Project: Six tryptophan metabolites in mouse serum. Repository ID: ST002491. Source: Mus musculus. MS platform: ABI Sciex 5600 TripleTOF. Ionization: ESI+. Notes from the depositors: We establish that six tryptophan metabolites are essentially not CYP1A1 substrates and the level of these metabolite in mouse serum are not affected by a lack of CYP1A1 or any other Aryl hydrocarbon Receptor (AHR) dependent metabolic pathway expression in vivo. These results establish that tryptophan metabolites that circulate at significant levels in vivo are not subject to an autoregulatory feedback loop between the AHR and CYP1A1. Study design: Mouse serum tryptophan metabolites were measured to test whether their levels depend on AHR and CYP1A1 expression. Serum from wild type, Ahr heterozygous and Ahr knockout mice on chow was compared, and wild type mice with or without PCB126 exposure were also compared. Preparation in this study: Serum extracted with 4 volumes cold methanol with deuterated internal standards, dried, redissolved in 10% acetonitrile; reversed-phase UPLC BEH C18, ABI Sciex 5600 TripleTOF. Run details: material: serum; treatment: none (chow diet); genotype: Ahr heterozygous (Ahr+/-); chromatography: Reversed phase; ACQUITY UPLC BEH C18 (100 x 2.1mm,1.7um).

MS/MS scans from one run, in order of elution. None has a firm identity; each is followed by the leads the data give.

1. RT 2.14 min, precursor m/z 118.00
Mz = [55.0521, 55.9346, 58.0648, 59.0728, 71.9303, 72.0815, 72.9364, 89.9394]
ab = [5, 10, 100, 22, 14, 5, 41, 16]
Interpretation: Reads as inorganic or metal-containing ion.

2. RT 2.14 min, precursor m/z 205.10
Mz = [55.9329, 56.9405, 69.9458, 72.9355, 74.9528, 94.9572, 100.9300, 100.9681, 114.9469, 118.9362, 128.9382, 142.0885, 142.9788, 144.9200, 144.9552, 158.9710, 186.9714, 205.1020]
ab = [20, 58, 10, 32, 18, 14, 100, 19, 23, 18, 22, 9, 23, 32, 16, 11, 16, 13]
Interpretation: Reads as inorganic or metal-containing ion.

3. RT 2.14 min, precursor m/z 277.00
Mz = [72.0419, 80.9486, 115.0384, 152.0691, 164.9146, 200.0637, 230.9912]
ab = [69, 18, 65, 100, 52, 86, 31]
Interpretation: Reads as inorganic or metal-containing ion. This scan alone may not settle the call. The spectrum may be mixed.

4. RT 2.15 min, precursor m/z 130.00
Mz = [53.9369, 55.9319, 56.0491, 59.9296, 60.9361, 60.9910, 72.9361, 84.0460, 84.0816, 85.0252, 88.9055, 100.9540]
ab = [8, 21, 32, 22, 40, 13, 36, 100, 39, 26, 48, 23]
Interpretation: Reads as inorganic or metal-containing ion. This scan alone may not settle the call.

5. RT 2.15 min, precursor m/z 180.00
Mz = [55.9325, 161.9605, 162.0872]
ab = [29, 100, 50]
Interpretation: Reads as inorganic or metal-containing ion.

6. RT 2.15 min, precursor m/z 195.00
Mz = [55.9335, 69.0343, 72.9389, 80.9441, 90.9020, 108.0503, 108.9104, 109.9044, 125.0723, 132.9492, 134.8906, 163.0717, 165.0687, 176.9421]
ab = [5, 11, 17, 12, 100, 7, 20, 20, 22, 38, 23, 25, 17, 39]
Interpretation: Reads as inorganic or metal-containing ion.

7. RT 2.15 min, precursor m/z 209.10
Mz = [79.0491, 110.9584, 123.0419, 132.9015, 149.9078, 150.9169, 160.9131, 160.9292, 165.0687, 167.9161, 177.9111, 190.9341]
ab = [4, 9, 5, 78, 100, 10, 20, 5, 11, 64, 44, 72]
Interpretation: Reads as inorganic or metal-containing ion.

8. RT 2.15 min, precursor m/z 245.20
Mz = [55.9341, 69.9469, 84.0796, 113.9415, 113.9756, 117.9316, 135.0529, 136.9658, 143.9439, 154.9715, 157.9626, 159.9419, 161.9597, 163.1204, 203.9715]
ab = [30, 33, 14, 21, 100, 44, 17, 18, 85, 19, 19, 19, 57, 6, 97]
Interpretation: Reads as inorganic or metal-containing ion.

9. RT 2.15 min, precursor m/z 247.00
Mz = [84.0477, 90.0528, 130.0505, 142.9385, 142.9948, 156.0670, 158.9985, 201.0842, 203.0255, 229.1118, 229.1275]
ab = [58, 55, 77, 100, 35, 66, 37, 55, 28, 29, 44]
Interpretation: Reads as inorganic or metal-containing ion. This scan alone may not settle the call.

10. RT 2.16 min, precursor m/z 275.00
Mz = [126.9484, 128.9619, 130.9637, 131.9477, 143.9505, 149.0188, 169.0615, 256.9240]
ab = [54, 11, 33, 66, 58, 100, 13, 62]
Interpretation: Reads as inorganic or metal-containing ion. This scan alone may not settle the call.

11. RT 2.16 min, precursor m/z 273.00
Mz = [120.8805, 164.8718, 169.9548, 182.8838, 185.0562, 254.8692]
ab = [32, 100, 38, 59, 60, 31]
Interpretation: Reads as inorganic or metal-containing ion. This scan alone may not settle the call.

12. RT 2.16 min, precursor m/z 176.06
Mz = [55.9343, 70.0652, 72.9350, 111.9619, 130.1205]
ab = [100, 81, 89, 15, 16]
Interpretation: Reads as inorganic or metal-containing ion. This scan alone may not settle the call. The spectrum may be mixed.

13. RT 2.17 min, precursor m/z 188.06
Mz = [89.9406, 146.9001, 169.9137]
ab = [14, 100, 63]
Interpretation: Reads as inorganic or metal-containing ion. This scan alone may not settle the call.

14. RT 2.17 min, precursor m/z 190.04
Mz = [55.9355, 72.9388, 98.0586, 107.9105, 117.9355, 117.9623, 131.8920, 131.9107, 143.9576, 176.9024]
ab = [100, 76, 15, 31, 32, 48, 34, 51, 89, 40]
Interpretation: Reads as inorganic or metal-containing ion. This scan alone may not settle the call.

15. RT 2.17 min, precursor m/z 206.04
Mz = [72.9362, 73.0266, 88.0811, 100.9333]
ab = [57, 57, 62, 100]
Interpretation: Reads as inorganic or metal-containing ion. This scan alone may not settle the call.

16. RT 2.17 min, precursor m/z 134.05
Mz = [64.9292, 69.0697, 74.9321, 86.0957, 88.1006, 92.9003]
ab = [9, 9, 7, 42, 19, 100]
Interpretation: Reads as inorganic or metal-containing ion. This scan alone may not settle the call.

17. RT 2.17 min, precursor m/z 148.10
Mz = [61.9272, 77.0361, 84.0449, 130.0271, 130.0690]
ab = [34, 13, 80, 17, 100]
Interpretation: Reads as inorganic or metal-containing ion. This scan alone may not settle the call.

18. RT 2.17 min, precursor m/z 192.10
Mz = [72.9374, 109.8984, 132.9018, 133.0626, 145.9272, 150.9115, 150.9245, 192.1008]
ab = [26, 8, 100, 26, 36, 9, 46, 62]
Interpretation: Reads as inorganic or metal-containing ion. This scan alone may not settle the call.

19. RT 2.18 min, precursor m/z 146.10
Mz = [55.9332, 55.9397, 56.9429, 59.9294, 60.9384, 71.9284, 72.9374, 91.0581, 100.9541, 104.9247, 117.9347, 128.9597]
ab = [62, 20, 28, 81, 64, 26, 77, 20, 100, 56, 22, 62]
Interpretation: Reads as inorganic or metal-containing ion.

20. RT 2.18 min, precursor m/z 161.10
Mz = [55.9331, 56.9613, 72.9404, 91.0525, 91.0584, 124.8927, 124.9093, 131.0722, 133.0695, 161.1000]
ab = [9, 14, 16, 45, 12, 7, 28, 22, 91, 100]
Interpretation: Reads as inorganic or metal-containing ion. This scan alone may not settle the call.

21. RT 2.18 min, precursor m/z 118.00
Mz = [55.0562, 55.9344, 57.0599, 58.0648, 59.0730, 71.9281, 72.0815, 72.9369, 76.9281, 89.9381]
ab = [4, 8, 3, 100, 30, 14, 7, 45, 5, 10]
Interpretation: Reads as inorganic or metal-containing ion.

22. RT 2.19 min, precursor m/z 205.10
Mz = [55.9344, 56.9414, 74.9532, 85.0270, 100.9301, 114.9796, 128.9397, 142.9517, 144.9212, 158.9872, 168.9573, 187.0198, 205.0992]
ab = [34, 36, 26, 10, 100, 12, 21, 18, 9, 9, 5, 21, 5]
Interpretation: Reads as inorganic or metal-containing ion. This scan alone may not settle the call.

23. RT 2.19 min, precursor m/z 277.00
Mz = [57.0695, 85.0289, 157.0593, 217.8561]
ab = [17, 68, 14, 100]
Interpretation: Reads as inorganic or metal-containing ion. This scan alone may not settle the call.

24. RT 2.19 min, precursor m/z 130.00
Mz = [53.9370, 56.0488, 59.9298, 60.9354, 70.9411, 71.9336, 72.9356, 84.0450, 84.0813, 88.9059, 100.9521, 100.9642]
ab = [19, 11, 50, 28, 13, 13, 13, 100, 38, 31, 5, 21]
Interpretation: Reads as inorganic or metal-containing ion. This scan alone may not settle the call.

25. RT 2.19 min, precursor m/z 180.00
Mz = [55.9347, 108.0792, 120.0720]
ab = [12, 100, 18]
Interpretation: Reads as inorganic or metal-containing ion. This scan alone may not settle the call.
